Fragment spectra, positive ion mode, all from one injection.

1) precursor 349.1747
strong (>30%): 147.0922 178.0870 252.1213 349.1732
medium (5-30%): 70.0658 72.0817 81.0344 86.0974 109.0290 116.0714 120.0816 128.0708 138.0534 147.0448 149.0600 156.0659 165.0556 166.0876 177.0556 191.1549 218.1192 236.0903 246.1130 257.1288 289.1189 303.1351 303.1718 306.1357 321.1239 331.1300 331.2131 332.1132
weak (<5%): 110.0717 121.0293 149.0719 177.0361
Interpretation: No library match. Formula: undetermined. Neutral losses: CH2O2 to 303.1718, C2H6O to 303.1351. Low-mass fragments fit 166.0876 C9H12NO2+, 147.0922 C9H11N2+, 120.0816 C8H10N+, 116.0714 C5H10NO2+, 110.0717 C5H8N3+, 109.0290 C6H5O2+, 86.0974 C5H12N+, 81.0344 C5H5O+, 72.0817 C4H10N+, 70.0658 C4H8N+. Often a marker: 120.0816 (phenylalanine immonium), 86.0974 (leucine or isoleucine immonium), 70.0658 (proline immonium); isomers are possible. Elutes at 541 s.

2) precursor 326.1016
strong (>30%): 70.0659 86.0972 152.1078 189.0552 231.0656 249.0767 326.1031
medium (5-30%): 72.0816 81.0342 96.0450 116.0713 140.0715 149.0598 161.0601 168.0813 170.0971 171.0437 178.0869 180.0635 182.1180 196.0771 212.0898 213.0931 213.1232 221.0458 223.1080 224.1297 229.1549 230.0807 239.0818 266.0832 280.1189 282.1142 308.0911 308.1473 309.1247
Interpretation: Tentative composition C18H16NO5+. Another ion of the same compound would help confirm this. Elutes at 542 s.

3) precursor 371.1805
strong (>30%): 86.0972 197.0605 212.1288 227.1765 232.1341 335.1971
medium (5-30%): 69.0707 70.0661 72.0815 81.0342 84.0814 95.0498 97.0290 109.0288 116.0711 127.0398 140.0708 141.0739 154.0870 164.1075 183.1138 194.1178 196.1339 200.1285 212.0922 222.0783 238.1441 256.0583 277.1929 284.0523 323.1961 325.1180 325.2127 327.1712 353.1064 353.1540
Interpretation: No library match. Formula candidates: C17H27N2O7+, score 0.10. Low-mass fragments fit 164.1075 C10H14NO+, 154.0870 C8H12NO2+, 127.0398 C6H7O3+, 116.0711 C5H10NO2+, 109.0288 C6H5O2+, 97.0290 C5H5O2+, 95.0498 C6H7O+, 86.0972 C5H12N+, 84.0814 C5H10N+, 81.0342 C5H5O+, 72.0815 C4H10N+, 70.0661 C4H8N+, 69.0707 C5H9+. Often a marker: 86.0972 (leucine or isoleucine immonium), 84.0814 (lysine or pipecolate immonium), 70.0661 (proline immonium); isomers are possible. Elutes at 542 s.

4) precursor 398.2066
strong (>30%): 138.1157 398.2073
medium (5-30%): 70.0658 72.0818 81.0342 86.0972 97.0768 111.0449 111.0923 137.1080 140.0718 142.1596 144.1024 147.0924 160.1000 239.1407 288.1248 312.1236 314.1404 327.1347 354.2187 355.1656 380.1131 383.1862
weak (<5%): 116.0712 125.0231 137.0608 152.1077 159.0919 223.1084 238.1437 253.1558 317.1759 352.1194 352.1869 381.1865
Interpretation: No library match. Formula candidates: C22H28N3O4+, score 0.19. Neutral losses: CO2 to 354.2187. Low-mass fragments fit 159.0919 C10H11N2+, 152.1077 C9H14NO+, 147.0924 C9H11N2+, 144.1024 C7H14NO2+, 142.1596 C9H20N+, 140.0718 C7H10NO2+, 137.1080 C8H13N2+, 137.0608 C8H9O2+, 116.0712 C5H10NO2+, 111.0923 C6H11N2+, 111.0449 C6H7O2+, 97.0768 C5H9N2+, 86.0972 C5H12N+, 81.0342 C5H5O+, 70.0658 C4H8N+. Often a marker: 86.0972 (leucine or isoleucine immonium), 70.0658 (proline immonium); isomers are possible. Elutes at 542 s.

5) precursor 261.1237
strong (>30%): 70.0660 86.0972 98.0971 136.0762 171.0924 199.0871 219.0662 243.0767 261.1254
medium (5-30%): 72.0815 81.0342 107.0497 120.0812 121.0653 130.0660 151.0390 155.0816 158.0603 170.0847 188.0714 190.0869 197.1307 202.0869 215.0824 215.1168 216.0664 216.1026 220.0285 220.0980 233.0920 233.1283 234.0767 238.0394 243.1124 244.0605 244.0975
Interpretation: Likely cyclo(tyrosyl-prolyl), O=C1NC(Cc2ccc(O)cc2)C(=O)N2CCCC12 or a close isomer (C14H16N2O3, [M+H]+). Likely class: Carboxylic acids and derivatives. (p = 0.80). Elutes at 540 s.
Annotated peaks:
- 70.0660 C4H8N+ (C10H9NO3 lost)
- 72.0815 C4H10N+ (C10H7NO3 lost)
- 81.0342 C5H5O+ (C9H12N2O2 lost)
- 86.0972 C5H12N+ (C9H5NO3 lost)
- 98.0971 C6H12N+ (C8H5NO3 lost)
- 107.0497 C7H7O+ (C7H10N2O2 lost)
- 120.0812 C8H10N+ (C6H7NO3 lost)
- 121.0653 C8H9O+ (C6H8N2O2 lost)
- 130.0660 C9H8N+ (C5H9NO3 lost)
- 136.0762 C8H10NO+ (C6H7NO2 lost)
- 151.0390 C8H7O3+ (C6H10N2 lost)
- 155.0816 C7H11N2O2+ (C7H6O lost)
- 158.0603 C10H8NO+ (C4H9NO2 lost)
- 170.0847 C11H10N2+•
- 171.0924 C11H11N2+ (C3H6O3 lost)
- 188.0714 C11H10NO2+ (C3H7NO lost)
- 190.0869 C11H12NO2+ (C3H5NO lost)
- 199.0871 C12H11N2O+ (C2H6O2 lost)
- 202.0869 C12H12NO2+ (C2H5NO lost)
- 215.0824 C12H11N2O2+ (C2H6O lost)
- 216.0664 C12H10NO3+ (C2H7N lost)
- 216.1026 C13H14NO2+ (CH3NO lost)
- 220.0980 C12H14NO3+ (C2H3N lost)
- 244.0975 C14H14NO3+ (NH3 lost)
- 261.1254 C14H17N2O3+ precursor
Structure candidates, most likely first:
- 80% cyclo(tyrosyl-prolyl), O=C1NC(Cc2ccc(O)cc2)C(=O)N2CCCC12 as [M+H]+
- 3% prolyltyrosine, O=C(O)C(Cc1ccc(O)cc1)NC(=O)C1CCCN1 as [M+H-H2O]+
- 17% something else

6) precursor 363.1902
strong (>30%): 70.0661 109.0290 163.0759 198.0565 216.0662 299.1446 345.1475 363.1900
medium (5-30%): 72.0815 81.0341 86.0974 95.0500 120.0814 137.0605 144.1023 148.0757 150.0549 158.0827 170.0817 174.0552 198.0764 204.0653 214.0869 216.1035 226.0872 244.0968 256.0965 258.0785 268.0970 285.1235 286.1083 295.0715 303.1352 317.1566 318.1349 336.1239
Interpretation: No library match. Formula: undetermined. Neutral losses: C2H7N to 318.1349. Low-mass fragments fit 170.0817 C8H12NO3+, 144.1023 C7H14NO2+, 137.0605 C8H9O2+, 120.0814 C8H10N+, 109.0290 C6H5O2+, 95.0500 C6H7O+, 86.0974 C5H12N+, 81.0341 C5H5O+, 72.0815 C4H10N+, 70.0661 C4H8N+. Often a marker: 120.0814 (phenylalanine immonium), 86.0974 (leucine or isoleucine immonium), 70.0661 (proline immonium); isomers are possible. Elutes at 540 s.

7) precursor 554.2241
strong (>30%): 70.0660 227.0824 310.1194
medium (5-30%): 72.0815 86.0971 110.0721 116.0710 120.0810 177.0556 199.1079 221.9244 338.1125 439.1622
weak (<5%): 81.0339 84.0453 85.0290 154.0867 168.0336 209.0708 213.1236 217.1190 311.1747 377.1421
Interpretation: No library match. Formula candidates: C27H32N5O8+, score 0.09. Low-mass fragments fit 120.0810 C8H10N+, 116.0710 C5H10NO2+, 110.0721 C5H8N3+, 86.0971 C5H12N+, 72.0815 C4H10N+, 70.0660 C4H8N+. Often a marker: 86.0971 (leucine or isoleucine immonium), 70.0660 (proline immonium); isomers are possible. Elutes at 542 s.

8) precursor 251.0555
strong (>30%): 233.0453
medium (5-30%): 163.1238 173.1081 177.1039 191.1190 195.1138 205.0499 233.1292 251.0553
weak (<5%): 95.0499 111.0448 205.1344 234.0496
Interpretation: Ion C12H11O6+, likely [M+H]+ of C12H10O6; structure open. (p = 0.74). Elutes at 541 s.
Annotated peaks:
- 205.0499 C11H9O4+ (CH2O2 lost)
- 233.0453 C12H9O5+ (H2O lost)
- 251.0553 C12H11O6+ precursor

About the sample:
Source given for the study: cereal vinegar sediment (food)
Mass spectrometer: Q Exactive HF-X
Sample metadata: extract: 80% methanol; method: positive mode, HSS T3, Q Exactive HF-X; material: cereal vinegar sediment
Title: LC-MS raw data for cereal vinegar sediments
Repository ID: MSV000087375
